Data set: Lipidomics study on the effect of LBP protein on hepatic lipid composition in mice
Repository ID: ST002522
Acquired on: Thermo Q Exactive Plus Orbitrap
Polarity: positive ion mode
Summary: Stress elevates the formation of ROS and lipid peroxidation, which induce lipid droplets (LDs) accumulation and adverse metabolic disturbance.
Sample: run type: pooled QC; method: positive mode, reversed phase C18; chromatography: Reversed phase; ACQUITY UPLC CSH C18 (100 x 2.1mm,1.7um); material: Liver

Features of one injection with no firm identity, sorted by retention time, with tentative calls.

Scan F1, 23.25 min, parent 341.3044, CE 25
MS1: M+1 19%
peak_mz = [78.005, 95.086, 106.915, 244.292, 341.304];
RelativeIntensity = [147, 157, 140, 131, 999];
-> Ion formula probably C21H41O3+. May be an in-source fragment.

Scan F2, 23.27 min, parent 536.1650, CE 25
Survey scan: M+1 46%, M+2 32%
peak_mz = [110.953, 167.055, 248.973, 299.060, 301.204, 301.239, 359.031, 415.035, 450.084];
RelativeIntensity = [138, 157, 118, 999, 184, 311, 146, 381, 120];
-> Reads as siloxane background ion. Confidence 0.95.

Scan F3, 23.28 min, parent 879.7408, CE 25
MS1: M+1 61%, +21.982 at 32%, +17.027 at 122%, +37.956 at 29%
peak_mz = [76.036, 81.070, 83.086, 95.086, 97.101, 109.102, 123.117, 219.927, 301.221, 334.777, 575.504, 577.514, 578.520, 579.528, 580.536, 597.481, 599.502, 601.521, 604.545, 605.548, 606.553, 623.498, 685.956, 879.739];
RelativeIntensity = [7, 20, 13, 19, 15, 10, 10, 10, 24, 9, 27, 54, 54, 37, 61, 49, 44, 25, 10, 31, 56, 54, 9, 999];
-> Small ions: 123.117 C9H15+, 109.102 C8H13+, 97.101 C7H13+, 95.086 C7H11+, 83.086 C6H11+, 81.070 C6H9+.

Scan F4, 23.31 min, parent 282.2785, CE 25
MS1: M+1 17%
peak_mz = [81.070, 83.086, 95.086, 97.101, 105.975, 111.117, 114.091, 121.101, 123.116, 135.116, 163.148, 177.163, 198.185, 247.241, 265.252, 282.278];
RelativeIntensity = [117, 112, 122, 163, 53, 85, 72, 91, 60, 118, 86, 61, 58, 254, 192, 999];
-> Neutral losses: H2O + NH3 to 247.241. Small ions: 123.116 C9H15+, 114.091 C6H12NO+, 111.117 C8H15+, 97.101 C7H13+, 95.086 C7H11+, 83.086 C6H11+, 81.070 C6H9+.

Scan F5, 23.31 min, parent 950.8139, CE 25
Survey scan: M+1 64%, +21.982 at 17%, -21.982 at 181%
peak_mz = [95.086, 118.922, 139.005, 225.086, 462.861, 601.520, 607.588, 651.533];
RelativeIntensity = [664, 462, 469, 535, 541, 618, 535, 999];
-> Ion C61H108NO6+, likely [M+NH4]+ of C61H104O6; structure open.

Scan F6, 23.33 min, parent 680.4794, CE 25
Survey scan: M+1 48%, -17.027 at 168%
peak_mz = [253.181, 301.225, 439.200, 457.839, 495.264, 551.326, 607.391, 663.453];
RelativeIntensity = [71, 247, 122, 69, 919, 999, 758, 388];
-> The ion is C42H67NO4P+. Another ion of the same compound would help confirm this.

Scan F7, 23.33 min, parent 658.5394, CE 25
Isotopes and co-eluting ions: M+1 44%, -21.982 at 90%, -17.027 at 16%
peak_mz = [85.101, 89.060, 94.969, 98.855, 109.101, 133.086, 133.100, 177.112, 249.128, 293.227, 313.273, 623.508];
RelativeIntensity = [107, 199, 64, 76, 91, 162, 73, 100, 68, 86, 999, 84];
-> The ion is C41H72NO5+.

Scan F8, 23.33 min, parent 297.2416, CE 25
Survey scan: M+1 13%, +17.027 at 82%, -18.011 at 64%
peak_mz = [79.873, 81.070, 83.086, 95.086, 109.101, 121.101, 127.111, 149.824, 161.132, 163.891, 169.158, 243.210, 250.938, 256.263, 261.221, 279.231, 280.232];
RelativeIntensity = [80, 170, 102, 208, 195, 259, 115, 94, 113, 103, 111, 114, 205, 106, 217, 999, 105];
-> The ion is C18H33O3+. This scan alone may not settle the call.

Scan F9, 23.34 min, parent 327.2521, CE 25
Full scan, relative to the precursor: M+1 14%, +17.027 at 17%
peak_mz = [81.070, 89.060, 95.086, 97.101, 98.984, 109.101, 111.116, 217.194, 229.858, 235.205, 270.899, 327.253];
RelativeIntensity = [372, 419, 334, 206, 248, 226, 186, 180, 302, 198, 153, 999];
assignment = ["C6H9+", "", "C7H11+", "C7H13+", "", "C8H13+", "C8H15+", "", "", "", "", "C19H35O4+ precursor"]
-> Ion formula probably C19H35O4+. Confidence 0.81.

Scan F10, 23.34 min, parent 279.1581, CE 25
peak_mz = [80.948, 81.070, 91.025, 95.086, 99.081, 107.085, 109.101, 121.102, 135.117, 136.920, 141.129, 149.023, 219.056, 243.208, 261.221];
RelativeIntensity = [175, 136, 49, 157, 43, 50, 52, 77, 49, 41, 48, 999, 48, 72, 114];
assignment = ["", "C6H9+", "", "C7H11+", "C6H11O+", "C8H11+", "C8H13+", "C9H13+", "C10H15+", "", "", "C8H5O3+", "", "", ""]
-> Ion C16H23O4+, likely [M+H]+ of C16H22O4; structure open. Class: Benzene and substituted derivatives. This scan alone may not settle the call. Confidence 0.93. The spectrum may be mixed.
Possible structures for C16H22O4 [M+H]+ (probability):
- Dibutyl phthalate, CCCCOC(=O)c1ccccc1C(=O)OCCCC, p=0.30
- something else, p=0.70

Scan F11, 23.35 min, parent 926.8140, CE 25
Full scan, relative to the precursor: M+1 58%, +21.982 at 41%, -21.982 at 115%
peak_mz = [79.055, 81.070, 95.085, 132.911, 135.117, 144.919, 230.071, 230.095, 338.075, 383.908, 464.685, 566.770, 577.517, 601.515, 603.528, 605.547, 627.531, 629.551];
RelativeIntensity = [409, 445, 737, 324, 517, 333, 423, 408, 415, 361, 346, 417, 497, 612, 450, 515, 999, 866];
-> The ion is C59H108NO6+.

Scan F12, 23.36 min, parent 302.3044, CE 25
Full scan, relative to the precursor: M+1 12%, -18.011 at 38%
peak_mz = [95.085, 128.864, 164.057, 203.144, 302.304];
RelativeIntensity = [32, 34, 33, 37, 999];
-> The ion is C18H40NO2+. This scan alone may not settle the call.

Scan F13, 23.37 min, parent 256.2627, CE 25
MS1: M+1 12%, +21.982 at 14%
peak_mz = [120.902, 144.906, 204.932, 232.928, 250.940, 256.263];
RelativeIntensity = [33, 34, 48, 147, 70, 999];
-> Ion formula probably C16H34NO+.

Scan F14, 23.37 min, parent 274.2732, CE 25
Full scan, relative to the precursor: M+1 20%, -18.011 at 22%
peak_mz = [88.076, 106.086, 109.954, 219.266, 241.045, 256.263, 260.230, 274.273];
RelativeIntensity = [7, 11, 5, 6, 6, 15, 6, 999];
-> The ion is C16H36NO2+.

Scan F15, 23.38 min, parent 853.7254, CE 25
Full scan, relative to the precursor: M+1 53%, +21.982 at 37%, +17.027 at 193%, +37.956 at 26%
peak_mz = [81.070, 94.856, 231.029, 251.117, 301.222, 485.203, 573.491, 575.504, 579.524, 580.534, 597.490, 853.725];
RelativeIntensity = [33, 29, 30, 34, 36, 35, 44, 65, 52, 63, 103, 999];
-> Ion formula probably C53H98NaO6+.
